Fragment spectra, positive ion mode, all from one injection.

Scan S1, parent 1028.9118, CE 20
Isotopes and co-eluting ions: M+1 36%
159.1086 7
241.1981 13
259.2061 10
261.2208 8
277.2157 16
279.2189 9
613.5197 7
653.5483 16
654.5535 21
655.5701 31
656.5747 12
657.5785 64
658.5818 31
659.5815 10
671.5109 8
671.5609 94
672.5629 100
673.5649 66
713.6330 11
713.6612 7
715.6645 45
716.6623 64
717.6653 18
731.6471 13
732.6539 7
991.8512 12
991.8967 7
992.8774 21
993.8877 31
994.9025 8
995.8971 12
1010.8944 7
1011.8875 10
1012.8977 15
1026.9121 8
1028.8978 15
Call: Mass differences fit NH3 to 1011.8875. tR 9.2 min.

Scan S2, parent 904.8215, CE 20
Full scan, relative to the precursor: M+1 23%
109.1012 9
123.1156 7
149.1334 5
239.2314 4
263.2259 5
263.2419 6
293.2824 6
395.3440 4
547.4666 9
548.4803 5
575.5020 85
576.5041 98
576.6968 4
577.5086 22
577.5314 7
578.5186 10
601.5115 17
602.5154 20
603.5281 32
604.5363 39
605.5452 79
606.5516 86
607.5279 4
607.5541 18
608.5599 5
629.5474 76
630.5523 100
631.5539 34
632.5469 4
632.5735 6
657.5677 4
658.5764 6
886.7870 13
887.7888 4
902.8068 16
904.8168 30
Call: Composition C57H108NO6+; not identified further. The selected precursor is its M+2 isotope peak. tR 9.3 min.

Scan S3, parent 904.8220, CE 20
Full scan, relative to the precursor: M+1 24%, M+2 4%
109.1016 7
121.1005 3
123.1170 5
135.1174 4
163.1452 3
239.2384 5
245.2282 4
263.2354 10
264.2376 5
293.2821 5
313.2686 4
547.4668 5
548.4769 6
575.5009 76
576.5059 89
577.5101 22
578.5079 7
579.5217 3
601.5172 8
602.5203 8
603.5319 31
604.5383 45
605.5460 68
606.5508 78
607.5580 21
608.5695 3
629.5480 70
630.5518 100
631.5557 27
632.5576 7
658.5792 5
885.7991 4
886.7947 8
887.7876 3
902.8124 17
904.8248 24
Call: Composition C57H108NO6+; not identified further. The selected precursor is its M+2 isotope peak. tR 9.3 min.

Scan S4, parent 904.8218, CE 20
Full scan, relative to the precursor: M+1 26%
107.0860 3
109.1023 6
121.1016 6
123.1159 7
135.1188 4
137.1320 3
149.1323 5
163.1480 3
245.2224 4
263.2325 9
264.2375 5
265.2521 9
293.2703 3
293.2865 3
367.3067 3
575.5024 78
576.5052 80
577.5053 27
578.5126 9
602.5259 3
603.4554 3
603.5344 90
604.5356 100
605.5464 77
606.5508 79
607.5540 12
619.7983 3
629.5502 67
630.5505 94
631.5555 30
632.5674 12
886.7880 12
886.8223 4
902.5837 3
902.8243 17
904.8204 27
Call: Composition C57H108NO6+; not identified further. The selected precursor is its M+2 isotope peak. tR 9.3 min.

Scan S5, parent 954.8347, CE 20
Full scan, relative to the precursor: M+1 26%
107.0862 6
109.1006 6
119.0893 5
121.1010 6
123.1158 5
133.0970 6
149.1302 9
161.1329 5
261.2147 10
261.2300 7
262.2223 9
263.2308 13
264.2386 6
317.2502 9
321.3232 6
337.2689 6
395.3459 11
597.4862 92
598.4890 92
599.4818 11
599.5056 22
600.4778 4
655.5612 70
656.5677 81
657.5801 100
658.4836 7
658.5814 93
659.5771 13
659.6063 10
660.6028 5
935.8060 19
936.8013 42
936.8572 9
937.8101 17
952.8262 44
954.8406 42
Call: Composition C61H110NO6+; not identified further. The selected precursor is its M+2 isotope peak. tR 9.2 min.

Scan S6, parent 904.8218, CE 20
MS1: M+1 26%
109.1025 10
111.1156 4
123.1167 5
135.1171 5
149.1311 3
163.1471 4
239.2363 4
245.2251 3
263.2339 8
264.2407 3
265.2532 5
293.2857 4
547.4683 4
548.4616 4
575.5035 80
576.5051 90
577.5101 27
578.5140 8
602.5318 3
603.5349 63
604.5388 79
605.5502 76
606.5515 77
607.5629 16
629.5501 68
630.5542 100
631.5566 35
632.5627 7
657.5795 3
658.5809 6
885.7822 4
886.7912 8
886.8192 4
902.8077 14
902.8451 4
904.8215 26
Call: Best ion formula, uncertain: C57H108NO6+. The selected precursor is its M+2 isotope peak. tR 9.3 min.

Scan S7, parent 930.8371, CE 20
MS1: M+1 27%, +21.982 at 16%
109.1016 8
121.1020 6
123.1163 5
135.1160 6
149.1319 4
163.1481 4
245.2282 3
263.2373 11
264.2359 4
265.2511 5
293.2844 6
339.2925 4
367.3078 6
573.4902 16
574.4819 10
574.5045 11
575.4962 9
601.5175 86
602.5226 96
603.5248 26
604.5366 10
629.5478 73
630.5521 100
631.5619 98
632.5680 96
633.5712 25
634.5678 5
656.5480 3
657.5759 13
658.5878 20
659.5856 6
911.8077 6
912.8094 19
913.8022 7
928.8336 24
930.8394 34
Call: Composition C59H110NO6+; not identified further. The selected precursor is its M+2 isotope peak. tR 9.3 min.

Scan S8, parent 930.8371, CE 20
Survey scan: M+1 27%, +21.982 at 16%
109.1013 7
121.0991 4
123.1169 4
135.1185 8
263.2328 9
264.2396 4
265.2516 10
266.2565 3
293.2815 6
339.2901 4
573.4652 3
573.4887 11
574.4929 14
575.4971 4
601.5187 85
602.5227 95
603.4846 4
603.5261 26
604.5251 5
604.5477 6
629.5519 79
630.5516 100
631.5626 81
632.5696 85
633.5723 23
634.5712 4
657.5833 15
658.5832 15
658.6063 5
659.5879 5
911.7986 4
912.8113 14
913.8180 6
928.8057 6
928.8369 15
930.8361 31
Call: Composition C59H110NO6+; not identified further. The selected precursor is its M+2 isotope peak. tR 9.3 min.

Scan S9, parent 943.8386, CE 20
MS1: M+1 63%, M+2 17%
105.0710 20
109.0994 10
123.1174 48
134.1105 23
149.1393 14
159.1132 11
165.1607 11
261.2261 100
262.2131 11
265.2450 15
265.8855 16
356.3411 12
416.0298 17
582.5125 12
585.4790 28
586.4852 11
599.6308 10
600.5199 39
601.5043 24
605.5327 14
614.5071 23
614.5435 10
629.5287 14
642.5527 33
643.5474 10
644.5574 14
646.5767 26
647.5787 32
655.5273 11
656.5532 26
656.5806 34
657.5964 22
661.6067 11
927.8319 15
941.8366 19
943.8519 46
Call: Composition C59H111N2O6+; not identified further. This ion alone may not settle the call. tR 9.3 min.

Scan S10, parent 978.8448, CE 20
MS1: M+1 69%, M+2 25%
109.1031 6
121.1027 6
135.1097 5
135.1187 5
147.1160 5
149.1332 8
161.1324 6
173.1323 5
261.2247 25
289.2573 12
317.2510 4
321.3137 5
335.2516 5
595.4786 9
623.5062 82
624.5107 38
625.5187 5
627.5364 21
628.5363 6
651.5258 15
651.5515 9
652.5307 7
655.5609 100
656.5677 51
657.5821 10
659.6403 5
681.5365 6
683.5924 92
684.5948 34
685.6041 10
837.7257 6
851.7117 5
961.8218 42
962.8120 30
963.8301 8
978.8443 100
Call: Composition C63H112NO6+; not identified further. Likely class: Glycerolipids. tR 9.3 min.
Peak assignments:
147.1160 C11H15+
149.1332 C11H17+
161.1324 C12H17+
173.1323 C13H17+
321.3137 C22H41O+
623.5062 C41H67O4+
625.5187 C41H69O4+
627.5364 C41H71O4+
651.5258 C42H69NO4+•
657.5821 C43H77O4+
685.6041 C44H79NO4+•
851.7117 C55H95O6+
961.8218 C63H109O6+ loss of NH3
962.8120 C62H108NO6+ loss of CH4
978.8443 C63H112NO6+ precursor

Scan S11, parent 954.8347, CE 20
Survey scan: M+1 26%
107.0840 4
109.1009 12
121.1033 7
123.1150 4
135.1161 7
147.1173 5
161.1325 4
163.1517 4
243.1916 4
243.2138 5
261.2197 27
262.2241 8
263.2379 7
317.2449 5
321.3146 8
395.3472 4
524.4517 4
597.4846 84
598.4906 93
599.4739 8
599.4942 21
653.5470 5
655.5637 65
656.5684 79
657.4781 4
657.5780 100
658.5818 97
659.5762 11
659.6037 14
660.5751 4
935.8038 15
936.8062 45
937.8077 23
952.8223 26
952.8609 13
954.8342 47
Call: Composition C61H110NO6+; not identified further. Likely class: Glycerolipids. The selected precursor is its M+2 isotope peak. tR 9.2 min.

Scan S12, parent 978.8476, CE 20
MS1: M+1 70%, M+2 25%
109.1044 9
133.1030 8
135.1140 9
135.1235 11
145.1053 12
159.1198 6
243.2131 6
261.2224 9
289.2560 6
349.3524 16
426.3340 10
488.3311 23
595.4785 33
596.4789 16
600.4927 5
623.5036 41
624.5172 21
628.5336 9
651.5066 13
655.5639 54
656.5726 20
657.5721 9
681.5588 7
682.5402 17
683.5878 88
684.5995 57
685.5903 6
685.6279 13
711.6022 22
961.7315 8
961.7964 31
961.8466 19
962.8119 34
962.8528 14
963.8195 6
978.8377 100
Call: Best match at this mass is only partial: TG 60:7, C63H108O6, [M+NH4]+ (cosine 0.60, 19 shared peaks). tR 9.3 min.

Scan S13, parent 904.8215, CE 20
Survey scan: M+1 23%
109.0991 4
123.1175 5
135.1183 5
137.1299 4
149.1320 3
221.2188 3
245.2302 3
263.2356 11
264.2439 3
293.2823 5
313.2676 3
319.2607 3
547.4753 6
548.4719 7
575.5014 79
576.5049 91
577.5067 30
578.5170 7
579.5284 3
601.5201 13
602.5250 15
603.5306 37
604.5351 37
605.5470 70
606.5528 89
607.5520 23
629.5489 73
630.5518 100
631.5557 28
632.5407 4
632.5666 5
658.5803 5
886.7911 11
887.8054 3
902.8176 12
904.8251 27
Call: Composition C57H108NO6+; not identified further. The selected precursor is its M+2 isotope peak. tR 9.3 min.

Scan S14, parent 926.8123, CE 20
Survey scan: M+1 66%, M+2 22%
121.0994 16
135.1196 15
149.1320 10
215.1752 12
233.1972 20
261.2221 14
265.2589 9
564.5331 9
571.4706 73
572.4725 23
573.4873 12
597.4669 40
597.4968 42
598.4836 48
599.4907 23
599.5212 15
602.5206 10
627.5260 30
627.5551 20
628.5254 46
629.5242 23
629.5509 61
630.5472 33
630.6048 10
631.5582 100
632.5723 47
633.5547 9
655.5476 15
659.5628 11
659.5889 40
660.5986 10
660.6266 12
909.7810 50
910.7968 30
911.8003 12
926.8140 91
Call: Composition C59H108NO6+; not identified further. Likely class: Glycerolipids. tR 9.2 min.
Peak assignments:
149.1320 C11H17+
261.2221 C18H29O+
564.5331 C36H70NO3+
571.4706 C37H63O4+
573.4873 C37H65O4+
598.4836 C38H64NO4+
599.4907 C38H65NO4+•
599.5212 C36H71O6+
627.5260 C40H69NO4+•
627.5551 C38H75O6+
629.5509 C41H73O4+
630.5472 C40H72NO4+
630.6048 C38H80NO5+
632.5723 C41H76O4+•
659.5628 C42H75O5+
659.5889 C42H77NO4+•
660.6266 C43H82NO3+
910.7968 C59H106O6+•
926.8140 C59H108NO6+ precursor

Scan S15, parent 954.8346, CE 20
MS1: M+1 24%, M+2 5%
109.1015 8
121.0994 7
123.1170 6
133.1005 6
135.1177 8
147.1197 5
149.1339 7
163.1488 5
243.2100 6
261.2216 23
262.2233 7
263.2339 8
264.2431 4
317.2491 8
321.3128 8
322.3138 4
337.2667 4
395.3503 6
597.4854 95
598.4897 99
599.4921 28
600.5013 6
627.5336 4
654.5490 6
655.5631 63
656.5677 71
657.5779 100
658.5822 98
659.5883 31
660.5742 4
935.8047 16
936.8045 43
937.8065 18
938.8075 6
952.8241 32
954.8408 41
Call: Composition C61H110NO6+; not identified further. Likely class: Glycerolipids. The selected precursor is its M+2 isotope peak. tR 9.2 min.

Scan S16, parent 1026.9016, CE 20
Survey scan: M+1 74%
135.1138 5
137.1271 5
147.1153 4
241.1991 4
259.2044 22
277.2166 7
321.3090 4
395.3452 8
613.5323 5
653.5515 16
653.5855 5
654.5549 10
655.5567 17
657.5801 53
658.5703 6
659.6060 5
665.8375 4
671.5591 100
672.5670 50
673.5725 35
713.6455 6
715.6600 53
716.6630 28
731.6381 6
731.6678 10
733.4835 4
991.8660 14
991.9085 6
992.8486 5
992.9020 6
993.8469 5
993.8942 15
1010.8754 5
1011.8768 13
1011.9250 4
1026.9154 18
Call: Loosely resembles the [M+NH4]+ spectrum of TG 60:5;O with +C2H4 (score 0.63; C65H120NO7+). Mass differences fit H2O + NH3 to 991.8660. tR 9.2 min.

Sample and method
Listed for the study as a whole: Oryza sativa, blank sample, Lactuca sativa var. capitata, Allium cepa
Acquired on: Waters Xevo G2 Q-Tof
Run details: organism: Brassica napus; tissue: seed
Dataset: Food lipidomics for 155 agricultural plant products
